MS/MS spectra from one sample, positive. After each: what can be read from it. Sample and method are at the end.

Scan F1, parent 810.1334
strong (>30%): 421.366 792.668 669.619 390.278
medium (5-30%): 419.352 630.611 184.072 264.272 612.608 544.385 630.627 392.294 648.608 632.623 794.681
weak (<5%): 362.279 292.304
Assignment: Ion formula probably C23H39N7O17P3S+. Retention 499 s.

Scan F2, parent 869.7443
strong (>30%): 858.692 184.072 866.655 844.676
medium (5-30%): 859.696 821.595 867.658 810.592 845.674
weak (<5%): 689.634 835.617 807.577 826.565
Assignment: Ion formula probably C51H102N2O6P+. Retention 538 s.

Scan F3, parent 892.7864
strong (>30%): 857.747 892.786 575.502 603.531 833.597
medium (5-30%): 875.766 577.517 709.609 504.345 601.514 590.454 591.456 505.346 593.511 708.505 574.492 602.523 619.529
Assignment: The ion is C55H104NO7+. The selected precursor is its M+2 isotope peak. Retention 553 s.

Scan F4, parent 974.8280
strong (>30%): 974.840 [C55H113N3O8P+ precursor] 873.711 [C49H98N2O8P+]
medium (5-30%): 872.712 [C50H99NO8P+] 184.074 [C5H15NO4P+]
weak (<5%): 264.268 887.722
Assignment: Ion formula probably C55H113N3O8P+. This ion alone may not settle the call. Retention 561 s.

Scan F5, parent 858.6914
strong (>30%): 858.693 [C49H97NO8P+ precursor] 717.675 [C47H89O4+]
medium (5-30%): 184.074 [C5H15NO4P+]
Assignment: The ion is C49H97NO8P+. Likely class: Glycerophospholipids. Retention 562 s.

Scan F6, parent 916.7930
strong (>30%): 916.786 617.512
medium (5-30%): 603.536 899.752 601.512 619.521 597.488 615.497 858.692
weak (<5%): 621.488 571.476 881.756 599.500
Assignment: No formula scored well. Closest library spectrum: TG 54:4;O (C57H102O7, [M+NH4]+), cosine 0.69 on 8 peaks; too weak to name it. Retention 576 s.

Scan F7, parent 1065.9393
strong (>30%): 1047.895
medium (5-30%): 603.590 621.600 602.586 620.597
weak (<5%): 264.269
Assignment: Ion formula probably C64H125N2O9+. This ion alone may not settle the call. Retention 583 s.

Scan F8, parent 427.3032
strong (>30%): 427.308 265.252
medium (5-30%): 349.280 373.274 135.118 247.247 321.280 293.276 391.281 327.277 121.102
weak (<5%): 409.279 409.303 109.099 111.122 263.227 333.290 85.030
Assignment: Neutral losses: 3 H2O to 373.274, C6H10O5 to 265.252. No formula scored well. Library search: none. Retention 595 s.

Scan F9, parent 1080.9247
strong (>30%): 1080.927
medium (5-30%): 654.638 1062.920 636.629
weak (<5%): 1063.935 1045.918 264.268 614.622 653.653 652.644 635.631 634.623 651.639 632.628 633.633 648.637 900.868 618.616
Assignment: Tentatively CCCCCCCCC=CCCCCCCCCCCCCC(O)C(=O)NC(COC1OC(CO)C(O)C(O)C1OC(=O)CCCCCCCCCCCCCCCCC)C(O)C=CCCCCCCCCCCCC or a related isomer (C65H123NO10, [M+H]+). The selected precursor is its M+2 isotope peak. Retention 596 s.

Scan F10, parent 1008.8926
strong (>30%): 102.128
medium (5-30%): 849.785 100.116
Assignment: Ion formula probably C65H118NO6+. Retention 619 s.

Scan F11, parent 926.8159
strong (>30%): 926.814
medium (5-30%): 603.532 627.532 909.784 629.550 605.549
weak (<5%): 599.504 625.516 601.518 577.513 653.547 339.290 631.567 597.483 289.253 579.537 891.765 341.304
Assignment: The ion is C59H108NO6+. Retention 632 s.

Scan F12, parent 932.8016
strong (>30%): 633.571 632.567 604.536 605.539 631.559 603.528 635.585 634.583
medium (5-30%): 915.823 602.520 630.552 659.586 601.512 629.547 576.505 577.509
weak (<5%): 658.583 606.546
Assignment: Ion formula probably C59H107NNaO5+. This ion alone may not settle the call. Retention 650 s.

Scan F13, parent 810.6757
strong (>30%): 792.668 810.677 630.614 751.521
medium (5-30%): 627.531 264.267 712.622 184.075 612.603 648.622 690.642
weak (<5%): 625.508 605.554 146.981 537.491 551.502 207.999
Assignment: The ion is C48H92NO8+. Retention 667 s.

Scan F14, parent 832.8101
strong (>30%): 832.802 535.545 [C36H71O2+] 559.546 [C38H71O2+]
medium (5-30%): 717.672 561.560 [C38H73O2+] 691.654 589.594 [C40H77O2+] 731.579
weak (<5%): 184.074 533.525 745.554 659.599 589.574 647.591 774.602 830.017 263.238 815.759
Assignment: Ion formula probably C54H106NO4+. This ion alone may not settle the call. Retention 670 s.

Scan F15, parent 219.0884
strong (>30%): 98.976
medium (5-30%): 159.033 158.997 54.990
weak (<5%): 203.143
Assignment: Likely metal adduct ion. Retention 671 s.

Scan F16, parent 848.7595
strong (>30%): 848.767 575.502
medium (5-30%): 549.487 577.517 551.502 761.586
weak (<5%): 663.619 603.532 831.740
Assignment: Ion formula probably C53H100NO6+. Retention 725 s.

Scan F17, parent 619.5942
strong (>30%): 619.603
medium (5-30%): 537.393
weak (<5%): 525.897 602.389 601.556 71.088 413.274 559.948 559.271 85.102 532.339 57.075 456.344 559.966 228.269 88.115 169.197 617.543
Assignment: Fragments with one fitting formula: 85.102 C6H13+. No formula scored well. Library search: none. Retention 743 s.

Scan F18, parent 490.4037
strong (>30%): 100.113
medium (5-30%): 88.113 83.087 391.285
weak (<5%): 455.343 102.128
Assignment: Formula candidates: C34H52NO+, score 0.82. If C34H52NO+: main product ions: 100.113 C6H14N+, 83.087 C6H11+. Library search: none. Retention 747 s.

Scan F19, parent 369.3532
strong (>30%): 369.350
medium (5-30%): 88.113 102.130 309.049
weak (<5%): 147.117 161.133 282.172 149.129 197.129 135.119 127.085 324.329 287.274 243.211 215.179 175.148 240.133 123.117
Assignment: Fragments with one fitting formula: 161.133 C12H17+, 147.117 C11H15+, 123.117 C9H15+, 88.113 C5H14N+. No formula scored well. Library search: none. Retention 752 s.

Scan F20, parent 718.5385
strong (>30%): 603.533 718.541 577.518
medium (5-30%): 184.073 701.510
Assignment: The ion is C39H77NO8P+. Retention 773 s.

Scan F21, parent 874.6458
strong (>30%): 689.641 575.502 [C37H67O4+] 601.518 [C39H69O4+] 874.646 [C48H93NO10P+ precursor] 577.517 [C37H69O4+]
medium (5-30%): 184.073 [C5H15NO4P+] 603.533 [C39H71O4+] 857.757
weak (<5%): 185.076
Assignment: Ion formula probably C48H93NO10P+. Retention 783 s.

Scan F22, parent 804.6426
strong (>30%): 689.640 413.266 [C19H42O7P+] 414.270 804.641 [C45H91NO8P+ precursor]
weak (<5%): 787.620
Assignment: Ion formula probably C45H91NO8P+. Likely class: Glycerophospholipids. Retention 826 s.

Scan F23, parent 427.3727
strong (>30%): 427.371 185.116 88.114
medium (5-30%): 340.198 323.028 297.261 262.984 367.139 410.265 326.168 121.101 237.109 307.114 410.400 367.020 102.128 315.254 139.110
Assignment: Fragments with one fitting formula: 121.101 C9H13+, 102.128 C6H16N+. No formula scored well. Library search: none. Retention 836 s.

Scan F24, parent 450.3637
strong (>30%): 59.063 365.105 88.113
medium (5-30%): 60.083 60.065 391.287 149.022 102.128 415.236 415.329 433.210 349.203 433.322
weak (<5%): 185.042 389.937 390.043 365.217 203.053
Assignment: Fragments with one fitting formula: 102.128 C6H16N+, 88.113 C5H14N+. No formula scored well. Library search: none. Retention 889 s.

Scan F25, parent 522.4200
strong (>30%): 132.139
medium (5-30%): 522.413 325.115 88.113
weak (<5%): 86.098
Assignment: Fragments with one fitting formula: 132.139 C7H18NO+, 88.113 C5H14N+. No formula scored well. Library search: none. Retention 894 s.

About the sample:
Organism: Mus musculus
Sample: health: control; genotype: db/m; material: sciatic nerve; enos background: +/+
Data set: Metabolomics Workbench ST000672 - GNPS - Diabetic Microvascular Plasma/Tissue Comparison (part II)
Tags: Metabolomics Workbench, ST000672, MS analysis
